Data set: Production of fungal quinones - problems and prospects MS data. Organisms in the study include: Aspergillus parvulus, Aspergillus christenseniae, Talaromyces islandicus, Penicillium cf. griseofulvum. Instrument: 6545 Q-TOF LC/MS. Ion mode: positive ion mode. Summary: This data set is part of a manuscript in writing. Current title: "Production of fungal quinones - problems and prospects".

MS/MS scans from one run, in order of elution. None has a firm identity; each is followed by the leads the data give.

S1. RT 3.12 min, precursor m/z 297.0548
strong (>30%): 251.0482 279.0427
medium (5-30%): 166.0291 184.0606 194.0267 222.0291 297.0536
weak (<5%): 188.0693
Likely formula C12H12N2O5S ([M+H]+, ion C12H13N2O5S+). (p = 0.86).
Fragment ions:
184.0606 = C8H10NO4+
188.0693 = C11H10NO2+
194.0267 = C9H8NO2S+
251.0482 = C11H11N2O3S+
279.0427 = C12H11N2O4S+
297.0536 = C12H13N2O5S+ (precursor)
Structure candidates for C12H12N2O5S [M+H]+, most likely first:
0.12 COc1cc2nc(SCC(=O)O)[nH]c(=O)c2cc1OC
0.11 O=C(O)c1cccc(N=C2NC(=O)C(CO)(CO)S2)c1
0.77 none of these

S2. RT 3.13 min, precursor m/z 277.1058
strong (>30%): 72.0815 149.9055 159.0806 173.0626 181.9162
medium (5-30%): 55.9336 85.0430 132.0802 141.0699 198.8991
Best ion formula, uncertain: C15H17O5+. A better scan would help confirm this. Some main peaks are unassigned, so the spectrum may be mixed.

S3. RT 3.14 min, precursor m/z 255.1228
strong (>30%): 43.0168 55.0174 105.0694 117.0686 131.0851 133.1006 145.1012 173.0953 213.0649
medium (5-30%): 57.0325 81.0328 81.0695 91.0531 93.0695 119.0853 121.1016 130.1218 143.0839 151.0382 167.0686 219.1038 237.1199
Mass differences fit C6H10O5 to 93.0695. Low-mass fragments fit 145.1012 C11H13+, 133.1006 C10H13+, 131.0851 C10H11+, 121.1016 C9H13+, 119.0853 C9H11+, 105.0694 C8H9+, 93.0695 C7H9+, 81.0695 C6H9+, 57.0325 C3H5O+, 55.0174 C3H3O+, 43.0168 C2H3O+. No formula scored well. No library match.

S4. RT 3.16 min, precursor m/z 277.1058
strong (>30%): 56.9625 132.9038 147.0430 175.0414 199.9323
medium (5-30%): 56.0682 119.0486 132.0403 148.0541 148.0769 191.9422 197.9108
Best ion formula, uncertain: C15H17O5+. A better scan would help confirm this. Some main peaks are unassigned, so the spectrum may be mixed.

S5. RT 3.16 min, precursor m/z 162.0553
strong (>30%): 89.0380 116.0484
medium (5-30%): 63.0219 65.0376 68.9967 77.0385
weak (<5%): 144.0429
[M+H]+ of C9H7NO2; best candidate, uncertain: 2,4-Quinolinediol, Oc1cc(O)c2ccccc2n1. Likely class: Quinolines and derivatives. (p = 0.61).
Fragment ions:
63.0219 = C5H3+
65.0376 = C5H5+
68.9967 = C3HO2+
77.0385 = C6H5+
89.0380 = C7H5+
116.0484 = C8H6N+
144.0429 = C9H6NO+
Structure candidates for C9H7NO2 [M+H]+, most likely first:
0.61 2,4-Quinolinediol, Oc1cc(O)c2ccccc2n1
0.04 2,8-Quinolinediol, O=c1ccc2cccc(O)c2[nH]1
0.35 none of these

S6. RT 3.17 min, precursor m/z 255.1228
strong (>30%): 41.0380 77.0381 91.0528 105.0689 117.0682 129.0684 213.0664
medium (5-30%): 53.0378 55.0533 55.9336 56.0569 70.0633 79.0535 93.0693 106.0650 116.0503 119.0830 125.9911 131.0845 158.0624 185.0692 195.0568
Low-mass fragments fit 131.0845 C10H11+, 106.0650 C7H8N+, 105.0689 C8H9+, 93.0693 C7H9+, 79.0535 C6H7+, 77.0381 C6H5+, 55.0533 C4H7+, 53.0378 C4H5+, 41.0380 C3H5+. No formula scored well. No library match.

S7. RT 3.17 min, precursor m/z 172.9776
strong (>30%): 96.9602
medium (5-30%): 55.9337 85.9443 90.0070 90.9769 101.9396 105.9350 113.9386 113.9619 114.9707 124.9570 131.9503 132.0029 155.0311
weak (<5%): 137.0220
Reads as inorganic or metal-containing ion. (p = 0.80)

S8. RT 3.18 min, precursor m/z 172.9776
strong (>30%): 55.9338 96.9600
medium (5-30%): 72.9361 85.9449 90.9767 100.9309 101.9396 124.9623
Reads as inorganic or metal-containing ion. (p = 0.80)

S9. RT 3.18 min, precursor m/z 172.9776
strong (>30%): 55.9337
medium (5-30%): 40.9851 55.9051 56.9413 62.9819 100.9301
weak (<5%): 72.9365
Reads as inorganic or metal-containing ion. (p = 0.80)

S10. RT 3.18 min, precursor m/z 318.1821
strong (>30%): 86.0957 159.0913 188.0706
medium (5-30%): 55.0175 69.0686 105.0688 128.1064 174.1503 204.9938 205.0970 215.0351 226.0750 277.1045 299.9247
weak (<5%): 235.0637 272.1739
Likely Leu-Trp, CC(C)CC(N)C(=O)NC(Cc1c[nH]c2ccccc12)C(=O)O or a close isomer (C17H23N3O3, [M+H]+). Likely class: Carboxylic acids and derivatives. (p = 0.74).
Fragment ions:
55.0175 = C3H3O+
69.0686 = C5H9+
86.0957 = C5H12N+
105.0688 = C8H9+
128.1064 = C7H14NO+
159.0913 = C10H11N2+
188.0706 = C11H10NO2+
205.0970 = C11H13N2O2+
272.1739 = C16H22N3O+
Structure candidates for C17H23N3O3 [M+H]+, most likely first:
0.30 H-ile-trp-oh, CCC(C)C(N)C(=O)NC(Cc1c[nH]c2ccccc12)C(=O)O
0.21 Leu-Trp, CC(C)CC(N)C(=O)NC(Cc1c[nH]c2ccccc12)C(=O)O
0.03 CC(C)CC(N)C(=O)NC(Cc1cc2ccccc2[nH]1)C(=O)O
0.46 none of these

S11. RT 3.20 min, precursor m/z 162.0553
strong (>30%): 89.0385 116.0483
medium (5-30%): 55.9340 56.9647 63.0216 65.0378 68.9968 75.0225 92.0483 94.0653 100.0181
[M+H]+ of C9H7NO2; best candidate, uncertain: 2,4-Quinolinediol, Oc1cc(O)c2ccccc2n1. Likely class: Quinolines and derivatives. (p = 0.60).
Fragment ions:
63.0216 = C5H3+
65.0378 = C5H5+
68.9968 = C3HO2+
89.0385 = C7H5+
92.0483 = C6H6N+
116.0483 = C8H6N+
Structure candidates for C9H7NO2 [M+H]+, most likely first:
0.60 2,4-Quinolinediol, Oc1cc(O)c2ccccc2n1
0.04 2,8-Quinolinediol, O=c1ccc2cccc(O)c2[nH]1
0.36 none of these

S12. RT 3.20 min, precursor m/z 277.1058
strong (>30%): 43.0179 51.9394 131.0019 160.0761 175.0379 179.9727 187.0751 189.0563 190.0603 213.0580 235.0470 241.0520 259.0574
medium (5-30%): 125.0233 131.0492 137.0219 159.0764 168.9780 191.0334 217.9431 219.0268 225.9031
Best ion formula, uncertain: C15H17O5+. A better scan would help confirm this.

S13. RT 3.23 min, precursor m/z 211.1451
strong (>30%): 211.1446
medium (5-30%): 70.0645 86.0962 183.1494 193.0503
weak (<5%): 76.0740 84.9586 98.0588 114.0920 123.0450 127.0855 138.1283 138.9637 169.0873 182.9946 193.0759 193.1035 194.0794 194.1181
[M+H]+ of C11H18N2O2; a weak lead is Cyclo(proline-leucine), CC(C)CC1NC(=O)C2CCCN2C1=O or something close to it. Likely class: Carboxylic acids and derivatives. (p = 0.57).
Fragment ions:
70.0645 = C4H8N+
86.0962 = C5H12N+
98.0588 = C5H8NO+
114.0920 = C6H12NO+
127.0855 = C6H11N2O+
138.1283 = C9H16N+
183.1494 = C10H19N2O+
194.1181 = C11H16NO2+
211.1446 = C11H19N2O2+ (precursor)
Structure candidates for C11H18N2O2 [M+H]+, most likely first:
0.42 Cyclo(proline-leucine), CC(C)CC1NC(=O)C2CCCN2C1=O
0.58 none of these

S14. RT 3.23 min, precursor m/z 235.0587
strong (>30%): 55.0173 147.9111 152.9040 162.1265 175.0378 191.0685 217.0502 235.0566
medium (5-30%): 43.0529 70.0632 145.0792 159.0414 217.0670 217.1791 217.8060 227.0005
Mass differences fit CO2 to 191.0685. Low-mass fragments fit 55.0173 C3H3O+. No formula scored well. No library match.

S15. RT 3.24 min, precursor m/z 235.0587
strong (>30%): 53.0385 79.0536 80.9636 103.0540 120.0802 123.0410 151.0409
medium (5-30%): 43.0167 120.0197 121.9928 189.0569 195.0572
Low-mass fragments fit 103.0540 C8H7+, 79.0536 C6H7+, 53.0385 C4H5+, 43.0167 C2H3O+. No formula scored well. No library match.
